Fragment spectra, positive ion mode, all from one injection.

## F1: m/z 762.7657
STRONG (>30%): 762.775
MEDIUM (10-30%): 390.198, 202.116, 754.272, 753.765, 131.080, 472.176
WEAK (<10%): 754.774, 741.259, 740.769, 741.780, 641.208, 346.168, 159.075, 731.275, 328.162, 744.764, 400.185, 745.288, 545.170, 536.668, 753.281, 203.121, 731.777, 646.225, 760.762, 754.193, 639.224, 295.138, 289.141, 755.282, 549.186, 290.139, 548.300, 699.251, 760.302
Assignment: Fragments with one fitting formula: 131.080 C5H11N2O2+. tR 497 s.

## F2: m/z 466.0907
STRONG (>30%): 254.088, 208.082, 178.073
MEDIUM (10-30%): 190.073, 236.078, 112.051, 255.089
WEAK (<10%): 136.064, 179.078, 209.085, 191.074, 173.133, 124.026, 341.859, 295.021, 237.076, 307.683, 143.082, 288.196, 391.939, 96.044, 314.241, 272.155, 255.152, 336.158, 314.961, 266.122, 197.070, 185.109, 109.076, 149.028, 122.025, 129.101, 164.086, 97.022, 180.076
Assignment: Ranked ion formulas (unconfirmed): C19H20N3O9S+ (90% of fragment height). tR 497 s.

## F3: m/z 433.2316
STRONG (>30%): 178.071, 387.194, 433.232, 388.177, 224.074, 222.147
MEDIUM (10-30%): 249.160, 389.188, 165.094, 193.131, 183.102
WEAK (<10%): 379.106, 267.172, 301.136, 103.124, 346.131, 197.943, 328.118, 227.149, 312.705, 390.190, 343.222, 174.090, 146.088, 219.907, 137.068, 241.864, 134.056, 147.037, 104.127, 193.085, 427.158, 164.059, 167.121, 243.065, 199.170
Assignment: Neutral losses: C2H7N to 388.177. Fragments with one fitting formula: 103.124 C5H15N2+. tR 507 s.

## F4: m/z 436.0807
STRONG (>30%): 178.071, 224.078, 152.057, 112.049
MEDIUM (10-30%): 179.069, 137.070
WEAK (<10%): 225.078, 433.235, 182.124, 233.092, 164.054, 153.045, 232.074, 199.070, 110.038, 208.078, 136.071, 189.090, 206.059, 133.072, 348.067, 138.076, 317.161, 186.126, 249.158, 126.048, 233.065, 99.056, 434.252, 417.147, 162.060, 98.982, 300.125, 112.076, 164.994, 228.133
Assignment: Fragments with one fitting formula: 112.049 C4H6N3O+. Ranked ion formulas (unconfirmed): C18H18N3O8S+ (93% of fragment height). tR 524 s.

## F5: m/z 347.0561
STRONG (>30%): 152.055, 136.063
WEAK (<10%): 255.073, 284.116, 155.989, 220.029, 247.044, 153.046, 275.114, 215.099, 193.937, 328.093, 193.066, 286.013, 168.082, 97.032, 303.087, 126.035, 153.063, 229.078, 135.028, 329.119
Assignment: Ranked ion formulas (unconfirmed): C12H15N2O8S+ (76% of fragment height). tR 536 s.

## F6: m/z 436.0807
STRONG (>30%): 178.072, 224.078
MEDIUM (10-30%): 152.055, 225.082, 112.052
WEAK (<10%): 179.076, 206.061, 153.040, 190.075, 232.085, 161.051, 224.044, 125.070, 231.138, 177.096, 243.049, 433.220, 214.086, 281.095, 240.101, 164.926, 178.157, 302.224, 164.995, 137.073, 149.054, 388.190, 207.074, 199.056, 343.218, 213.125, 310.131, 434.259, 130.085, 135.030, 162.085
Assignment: Ranked ion formulas (unconfirmed): C18H18N3O8S+ (97% of fragment height). tR 549 s.

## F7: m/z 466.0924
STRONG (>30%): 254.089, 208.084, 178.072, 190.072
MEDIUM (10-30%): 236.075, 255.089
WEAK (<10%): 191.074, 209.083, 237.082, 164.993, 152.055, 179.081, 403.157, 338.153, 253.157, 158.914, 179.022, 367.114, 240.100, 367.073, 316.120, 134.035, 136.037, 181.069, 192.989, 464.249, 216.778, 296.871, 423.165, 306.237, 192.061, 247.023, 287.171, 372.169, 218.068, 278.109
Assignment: Ion C14H21N5O11P+, likely [M+H]+ of C14H20N5O11P; structure open. Likely class: Purine nucleotides. (p = 0.84). tR 561 s.
Peak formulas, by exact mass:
  m/z 237.082 C6H13N4O6+
Candidates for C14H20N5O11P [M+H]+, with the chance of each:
  O=C(O)C(CCO)Nc1nc2c(ncn2C2OC(COP(=O)(O)O)C(O)C2O)c(=O)[nH]1 (13%)
  CC(Nc1nc2c(ncn2C2OC(COP(=O)(O)O)C(O)C2O)c(=O)[nH]1)C(O)C(=O)O (in silico) (7%)
  something else (80%)

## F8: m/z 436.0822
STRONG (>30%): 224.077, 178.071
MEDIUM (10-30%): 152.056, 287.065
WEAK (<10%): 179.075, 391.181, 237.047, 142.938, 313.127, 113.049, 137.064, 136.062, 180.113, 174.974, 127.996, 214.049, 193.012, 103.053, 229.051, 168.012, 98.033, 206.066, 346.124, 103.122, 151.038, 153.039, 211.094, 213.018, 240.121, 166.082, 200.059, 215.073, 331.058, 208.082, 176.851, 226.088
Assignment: Fragments with one fitting formula: 103.122 C5H15N2+, 98.033 C3H4N3O+. tR 596 s.

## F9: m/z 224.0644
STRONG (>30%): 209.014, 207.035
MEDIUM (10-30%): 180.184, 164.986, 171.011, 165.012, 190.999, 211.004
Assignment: Likely metal adduct ion. (p = 0.54). tR 601 s.

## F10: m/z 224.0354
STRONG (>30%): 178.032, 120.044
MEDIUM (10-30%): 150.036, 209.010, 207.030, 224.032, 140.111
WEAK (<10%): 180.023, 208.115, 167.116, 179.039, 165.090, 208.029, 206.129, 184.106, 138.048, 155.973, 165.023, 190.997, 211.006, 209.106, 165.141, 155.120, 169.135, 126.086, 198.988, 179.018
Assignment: Ion C10H10NO3S+, likely [M+H]+ of C10H9NO3S; structure open. This scan alone may not settle the call. (p = 0.77). tR 695 s.
Peak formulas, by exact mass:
  m/z 120.044 C7H6NO+ (C3H4O2S lost)
  m/z 150.036 C8H8NS+ (C2H2O3 lost)
  m/z 178.032 C9H8NOS+ (CH2O2 lost)
  m/z 179.018 C9H7O2S+ (CH3NO lost)
Candidates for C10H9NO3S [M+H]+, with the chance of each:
  Dihydroaeruginoic acid, O=C(O)C1CSC(c2ccccc2O)=N1 (16%)
  something else (84%)

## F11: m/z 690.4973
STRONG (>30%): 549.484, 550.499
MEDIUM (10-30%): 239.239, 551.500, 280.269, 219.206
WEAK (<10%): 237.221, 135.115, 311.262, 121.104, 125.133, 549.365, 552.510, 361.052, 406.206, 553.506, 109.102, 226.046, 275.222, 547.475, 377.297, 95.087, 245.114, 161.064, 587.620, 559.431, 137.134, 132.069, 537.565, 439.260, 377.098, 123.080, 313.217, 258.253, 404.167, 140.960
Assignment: Fragments with one fitting formula: 137.134 C10H17+, 125.133 C9H17+, 109.102 C8H13+, 95.087 C7H11+. tR 725 s.

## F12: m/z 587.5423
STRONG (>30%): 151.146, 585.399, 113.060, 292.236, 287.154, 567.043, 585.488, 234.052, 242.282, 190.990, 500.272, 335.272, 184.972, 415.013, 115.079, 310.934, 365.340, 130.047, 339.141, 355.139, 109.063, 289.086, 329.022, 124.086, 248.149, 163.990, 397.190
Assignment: Ion formula probably C36H72N2NaO2+. Another ion of the same compound would help confirm this. tR 787 s.

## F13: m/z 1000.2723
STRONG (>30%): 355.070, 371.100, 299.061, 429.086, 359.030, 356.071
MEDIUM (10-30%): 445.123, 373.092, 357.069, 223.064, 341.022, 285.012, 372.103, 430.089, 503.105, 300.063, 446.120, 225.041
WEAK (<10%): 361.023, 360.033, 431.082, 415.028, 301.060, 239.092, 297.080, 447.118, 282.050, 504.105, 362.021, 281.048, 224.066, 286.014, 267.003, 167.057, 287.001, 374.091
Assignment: Likely siloxane background ion. (p = 0.95). tR 805 s.

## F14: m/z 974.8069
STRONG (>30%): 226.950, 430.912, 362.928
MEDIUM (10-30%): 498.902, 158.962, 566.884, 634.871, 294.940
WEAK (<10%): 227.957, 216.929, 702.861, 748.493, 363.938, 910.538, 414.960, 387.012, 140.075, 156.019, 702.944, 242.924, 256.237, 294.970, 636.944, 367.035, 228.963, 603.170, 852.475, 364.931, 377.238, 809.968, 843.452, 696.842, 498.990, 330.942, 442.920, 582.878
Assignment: Likely salt cluster ion: C14H14O28Na15+. This scan alone may not settle the call. (p = 0.71). tR 855 s.

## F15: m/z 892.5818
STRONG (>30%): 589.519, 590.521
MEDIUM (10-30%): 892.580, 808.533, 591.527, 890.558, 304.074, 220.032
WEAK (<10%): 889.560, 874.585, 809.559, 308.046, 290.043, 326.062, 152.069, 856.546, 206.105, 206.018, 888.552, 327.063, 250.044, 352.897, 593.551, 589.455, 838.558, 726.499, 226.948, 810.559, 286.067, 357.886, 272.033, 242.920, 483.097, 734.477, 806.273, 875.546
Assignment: Tentatively the lipid PI 37:3 (C46H83O13P, [M+NH4]+). This scan alone may not settle the call. (p = 0.65). tR 858 s.
Peak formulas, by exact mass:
  m/z 152.069 C8H10NO2+
  m/z 589.519 C38H69O4+
  m/z 808.533 C41H79NO12P+ (C5H8O lost)
  m/z 809.559 C42H82O12P+ (C4H5NO lost)
  m/z 874.585 C46H85NO12P+ (H2O lost)

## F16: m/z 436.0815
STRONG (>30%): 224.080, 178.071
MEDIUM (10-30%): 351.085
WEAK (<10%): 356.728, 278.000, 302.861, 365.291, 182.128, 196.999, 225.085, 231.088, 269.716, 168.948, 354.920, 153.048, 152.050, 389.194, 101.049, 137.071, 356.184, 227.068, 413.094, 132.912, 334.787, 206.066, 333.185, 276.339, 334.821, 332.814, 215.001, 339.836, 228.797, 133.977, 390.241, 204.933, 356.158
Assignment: Ranked ion formulas (unconfirmed): C18H18N3O8S+ (67% of fragment height). tR 889 s.

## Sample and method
Species named by the depositors: Colostethus panamansis
Instrument: maXis
Extract: ethyl acetate
Setting: ventral skin
Medium: R2A broth
Data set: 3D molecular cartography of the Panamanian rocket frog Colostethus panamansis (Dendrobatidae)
